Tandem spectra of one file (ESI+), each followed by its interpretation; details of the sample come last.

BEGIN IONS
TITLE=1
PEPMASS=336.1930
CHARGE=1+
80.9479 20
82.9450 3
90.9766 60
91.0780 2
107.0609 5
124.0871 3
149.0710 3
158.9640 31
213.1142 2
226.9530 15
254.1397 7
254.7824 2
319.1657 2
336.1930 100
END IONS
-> No confident match or formula. Observed at 350 s.

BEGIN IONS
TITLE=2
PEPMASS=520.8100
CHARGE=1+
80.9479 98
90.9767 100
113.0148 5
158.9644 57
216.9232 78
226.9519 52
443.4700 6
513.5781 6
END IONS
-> Likely inorganic or metal-containing ion. Observed at 350 s.

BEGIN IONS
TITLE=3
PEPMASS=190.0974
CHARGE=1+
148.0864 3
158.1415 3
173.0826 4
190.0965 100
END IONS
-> Ion formula probably C10H12N3O+. Observed at 356 s.

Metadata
Acquired on: Q Exactive
Study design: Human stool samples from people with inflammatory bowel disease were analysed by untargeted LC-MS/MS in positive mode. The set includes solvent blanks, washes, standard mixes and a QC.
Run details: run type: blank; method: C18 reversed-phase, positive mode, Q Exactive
Project: SEED - Hyperbaric
Repository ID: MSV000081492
